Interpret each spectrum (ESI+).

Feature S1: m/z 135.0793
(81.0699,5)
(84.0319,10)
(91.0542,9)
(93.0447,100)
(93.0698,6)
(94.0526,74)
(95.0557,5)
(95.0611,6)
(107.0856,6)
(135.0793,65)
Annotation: Low-mass fragments fit 107.0856 C8H11+, 95.0611 C5H7N2+, 93.0698 C7H9+, 93.0447 C5H5N2+, 91.0542 C7H7+. No confident formula. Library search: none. Observed at 0.0 min.

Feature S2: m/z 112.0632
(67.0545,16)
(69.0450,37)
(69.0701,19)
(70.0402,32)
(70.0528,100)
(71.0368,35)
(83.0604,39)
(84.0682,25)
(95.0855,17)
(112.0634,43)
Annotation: Precursor loses CO to 84.0682, C2H2O to 70.0528. Low-mass fragments fit 83.0604 C4H7N2+, 69.0450 C3H5N2+, 67.0545 C5H7+. No confident formula. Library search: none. Observed at 0.0 min.

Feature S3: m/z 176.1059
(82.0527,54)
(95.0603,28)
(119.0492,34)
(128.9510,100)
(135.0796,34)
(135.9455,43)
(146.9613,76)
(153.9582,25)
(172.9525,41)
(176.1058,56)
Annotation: Ion formula probably C11H14NO+. This spectrum alone may not be enough to confirm it. Some main peaks are unassigned, so the spectrum may be mixed. Observed at 0.1 min.

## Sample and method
Sample origin: Mus musculus
Acquired on: Q-Exactive
Preparation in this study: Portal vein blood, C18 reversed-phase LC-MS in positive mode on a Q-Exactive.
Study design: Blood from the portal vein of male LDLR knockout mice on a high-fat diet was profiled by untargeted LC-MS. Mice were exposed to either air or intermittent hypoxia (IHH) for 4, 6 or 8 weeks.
Genotype: LDLR knockout
Material: portal vein blood
Method: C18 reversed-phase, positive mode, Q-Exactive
Medium: high-fat diet
Treatment: intermittent hypoxia (IHH)
Latitude and longitude as deposited: 32.84 N, 117.26 W
Time: 4 weeks
Title: Mouse Blood Metabolites
